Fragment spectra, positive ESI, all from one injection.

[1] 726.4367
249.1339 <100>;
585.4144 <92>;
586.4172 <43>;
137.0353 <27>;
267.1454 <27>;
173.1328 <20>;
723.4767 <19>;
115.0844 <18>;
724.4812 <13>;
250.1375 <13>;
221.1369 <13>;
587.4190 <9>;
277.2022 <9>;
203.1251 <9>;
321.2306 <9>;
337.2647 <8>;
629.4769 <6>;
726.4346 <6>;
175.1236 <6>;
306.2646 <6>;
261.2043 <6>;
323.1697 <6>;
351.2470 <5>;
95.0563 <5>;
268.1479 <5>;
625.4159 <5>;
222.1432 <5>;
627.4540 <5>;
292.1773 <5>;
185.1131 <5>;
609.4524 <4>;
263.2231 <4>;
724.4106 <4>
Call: Mass differences fit C2H8NO4P to 585.4144. Low-mass fragments fit 173.1328 C13H17+. No confident formula. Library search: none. RT 352 s.

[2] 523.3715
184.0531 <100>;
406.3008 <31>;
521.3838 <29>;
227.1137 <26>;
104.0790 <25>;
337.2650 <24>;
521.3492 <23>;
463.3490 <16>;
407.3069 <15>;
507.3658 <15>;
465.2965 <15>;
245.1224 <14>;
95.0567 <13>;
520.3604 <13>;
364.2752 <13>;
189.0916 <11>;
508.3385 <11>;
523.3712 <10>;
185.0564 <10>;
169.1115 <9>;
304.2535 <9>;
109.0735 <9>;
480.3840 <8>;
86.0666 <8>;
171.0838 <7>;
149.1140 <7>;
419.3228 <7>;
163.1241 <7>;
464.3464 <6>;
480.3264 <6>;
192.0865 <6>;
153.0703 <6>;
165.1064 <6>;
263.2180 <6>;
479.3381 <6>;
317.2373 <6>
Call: Mass differences fit C2H4O2 to 463.3490. No confident formula. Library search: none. RT 368 s.

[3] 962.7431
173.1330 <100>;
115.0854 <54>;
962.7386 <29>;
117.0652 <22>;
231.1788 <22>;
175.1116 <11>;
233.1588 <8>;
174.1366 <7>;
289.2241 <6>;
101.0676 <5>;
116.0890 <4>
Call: Low-mass fragments fit 173.1330 C13H17+, 117.0652 C4H9N2O2+. No confident formula. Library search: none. RT 394 s.

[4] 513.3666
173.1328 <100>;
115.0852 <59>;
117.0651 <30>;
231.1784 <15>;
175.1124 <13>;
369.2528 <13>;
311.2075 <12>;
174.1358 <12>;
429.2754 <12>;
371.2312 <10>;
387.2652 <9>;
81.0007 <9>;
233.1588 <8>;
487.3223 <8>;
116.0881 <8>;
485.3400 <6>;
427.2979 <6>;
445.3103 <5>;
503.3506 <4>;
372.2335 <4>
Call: Low-mass fragments fit 173.1328 C13H17+, 117.0651 C4H9N2O2+. No confident formula. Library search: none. RT 399 s.

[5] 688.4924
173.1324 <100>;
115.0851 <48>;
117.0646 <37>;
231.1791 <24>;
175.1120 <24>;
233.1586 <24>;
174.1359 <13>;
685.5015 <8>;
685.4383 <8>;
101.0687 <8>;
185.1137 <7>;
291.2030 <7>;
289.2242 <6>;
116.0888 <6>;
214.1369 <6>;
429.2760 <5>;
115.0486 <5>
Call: Ion formula probably C37H71NO8P+. Another ion of the same compound would help confirm this. RT 446 s.

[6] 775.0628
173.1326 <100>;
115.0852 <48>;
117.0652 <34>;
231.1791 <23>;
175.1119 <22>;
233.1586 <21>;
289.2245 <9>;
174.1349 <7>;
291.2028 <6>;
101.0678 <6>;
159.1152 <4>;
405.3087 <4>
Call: Low-mass fragments fit 173.1326 C13H17+, 117.0652 C4H9N2O2+. No confident formula. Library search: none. RT 489 s.

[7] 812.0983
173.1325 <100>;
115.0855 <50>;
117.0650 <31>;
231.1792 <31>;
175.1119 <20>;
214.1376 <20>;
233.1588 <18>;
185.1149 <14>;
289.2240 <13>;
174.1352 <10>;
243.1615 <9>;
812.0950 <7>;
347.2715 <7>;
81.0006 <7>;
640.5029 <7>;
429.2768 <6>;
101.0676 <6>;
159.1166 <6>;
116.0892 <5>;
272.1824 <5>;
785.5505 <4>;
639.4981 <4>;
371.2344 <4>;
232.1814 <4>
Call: Low-mass fragments fit 173.1325 C13H17+, 159.1166 C12H15+, 117.0650 C4H9N2O2+. No confident formula. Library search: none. RT 491 s.

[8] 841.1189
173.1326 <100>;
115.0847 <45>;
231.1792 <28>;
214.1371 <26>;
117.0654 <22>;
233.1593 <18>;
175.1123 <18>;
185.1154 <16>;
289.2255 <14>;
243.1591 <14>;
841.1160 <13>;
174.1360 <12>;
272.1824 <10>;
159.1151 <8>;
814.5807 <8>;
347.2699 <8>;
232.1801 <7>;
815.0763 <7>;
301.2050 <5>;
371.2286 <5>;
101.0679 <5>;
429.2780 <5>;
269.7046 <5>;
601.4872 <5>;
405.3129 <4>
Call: Low-mass fragments fit 173.1326 C13H17+, 117.0654 C4H9N2O2+. No confident formula. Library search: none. RT 505 s.

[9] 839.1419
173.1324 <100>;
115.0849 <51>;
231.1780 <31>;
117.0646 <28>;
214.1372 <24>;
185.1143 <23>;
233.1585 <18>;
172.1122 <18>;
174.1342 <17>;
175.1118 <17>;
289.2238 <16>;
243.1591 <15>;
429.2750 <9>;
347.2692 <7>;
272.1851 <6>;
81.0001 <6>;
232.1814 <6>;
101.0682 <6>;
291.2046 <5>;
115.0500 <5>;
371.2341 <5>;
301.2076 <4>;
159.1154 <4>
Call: Low-mass fragments fit 173.1324 C13H17+, 172.1122 C12H14N+. No confident formula. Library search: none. RT 507 s.

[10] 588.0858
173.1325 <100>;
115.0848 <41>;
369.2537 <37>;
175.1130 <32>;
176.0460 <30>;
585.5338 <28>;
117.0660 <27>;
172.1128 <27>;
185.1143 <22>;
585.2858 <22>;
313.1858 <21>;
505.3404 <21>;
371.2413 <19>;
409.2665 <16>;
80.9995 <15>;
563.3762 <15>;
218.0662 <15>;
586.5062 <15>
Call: Low-mass fragments fit 173.1325 C13H17+, 172.1128 C12H14N+, 117.0660 C4H9N2O2+. No confident formula. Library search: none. RT 536 s.

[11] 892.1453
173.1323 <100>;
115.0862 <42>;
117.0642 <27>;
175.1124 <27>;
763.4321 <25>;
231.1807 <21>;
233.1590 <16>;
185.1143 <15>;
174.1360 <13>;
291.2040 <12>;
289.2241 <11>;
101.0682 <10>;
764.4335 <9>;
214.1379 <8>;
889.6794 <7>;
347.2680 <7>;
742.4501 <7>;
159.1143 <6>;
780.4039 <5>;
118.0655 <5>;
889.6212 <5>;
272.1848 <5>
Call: Low-mass fragments fit 173.1323 C13H17+, 115.0862 C5H11N2O+. No confident formula. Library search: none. RT 536 s.

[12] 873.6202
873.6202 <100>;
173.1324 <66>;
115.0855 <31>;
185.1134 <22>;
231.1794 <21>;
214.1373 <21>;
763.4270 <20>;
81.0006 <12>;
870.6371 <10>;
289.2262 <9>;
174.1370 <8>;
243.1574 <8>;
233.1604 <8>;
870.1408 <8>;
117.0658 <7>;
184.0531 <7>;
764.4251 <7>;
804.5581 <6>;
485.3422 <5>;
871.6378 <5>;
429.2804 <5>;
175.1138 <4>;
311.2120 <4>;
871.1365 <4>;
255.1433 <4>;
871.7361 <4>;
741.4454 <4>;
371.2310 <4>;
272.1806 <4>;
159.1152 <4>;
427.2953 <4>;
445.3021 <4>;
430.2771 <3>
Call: Low-mass fragments fit 173.1324 C13H17+, 117.0658 C4H9N2O2+. No confident formula. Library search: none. RT 541 s.

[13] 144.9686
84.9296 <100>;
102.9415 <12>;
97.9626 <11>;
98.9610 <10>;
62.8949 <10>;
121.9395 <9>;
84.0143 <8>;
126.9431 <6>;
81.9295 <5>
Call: Reads as inorganic or metal-containing ion. RT 568 s.

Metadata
Sample origin: Collybia cirrhata
MS platform: impact HD
Study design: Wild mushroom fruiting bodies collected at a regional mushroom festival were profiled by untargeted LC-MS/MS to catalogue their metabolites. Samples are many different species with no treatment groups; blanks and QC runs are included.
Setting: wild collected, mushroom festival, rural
Extract: methanol
Material: mushroom fruiting body tissue
Title: Mount Pisgah Mushrooms 2019 Samples
